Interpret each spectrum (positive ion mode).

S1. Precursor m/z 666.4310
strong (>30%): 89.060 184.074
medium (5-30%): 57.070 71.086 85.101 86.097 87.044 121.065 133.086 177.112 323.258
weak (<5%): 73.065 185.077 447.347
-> Tentatively the lipid PC 25:1;O2 (C33H64NO10P, [M+H]+). Estimated probability 0.52. tR 266 s.
Peaks: 57.070 C4H9+; 71.086 C5H11+; 85.101 C6H13+; 86.097 C5H12N+; 87.044 C4H7O2+; 89.060 C4H9O2+; 121.065 C8H9O+; 133.086 C6H13O3+; 177.112 C8H17O4+; 184.074 C5H15NO4P+; 323.258 C20H35O3+

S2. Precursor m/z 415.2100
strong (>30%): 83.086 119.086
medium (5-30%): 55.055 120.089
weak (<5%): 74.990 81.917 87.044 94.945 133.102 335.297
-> Ion formula probably C22H32NaO6+. Estimated probability 0.66. tR 364 s.
Peaks: 55.055 C4H7+; 83.086 C6H11+; 119.086 C9H11+; 133.102 C10H13+

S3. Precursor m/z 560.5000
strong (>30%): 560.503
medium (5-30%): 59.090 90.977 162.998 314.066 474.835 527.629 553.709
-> Ion formula C34H67NNaO3+; adduct and structure open. This ion alone may not settle the call. tR 403 s.

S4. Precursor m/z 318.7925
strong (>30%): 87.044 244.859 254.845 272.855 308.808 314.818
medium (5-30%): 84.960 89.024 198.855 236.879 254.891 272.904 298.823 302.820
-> Likely inorganic or metal-containing ion. Estimated probability 0.80. tR 467 s.

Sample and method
Organism or sample type: Homo sapiens
Acquired on: Q Exactive
Study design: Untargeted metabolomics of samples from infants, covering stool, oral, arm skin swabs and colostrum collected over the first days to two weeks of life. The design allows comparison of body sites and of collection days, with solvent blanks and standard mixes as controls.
Extract: ethanol-water (9:1)
Time: day 14
Material: oral cavity swab
Method: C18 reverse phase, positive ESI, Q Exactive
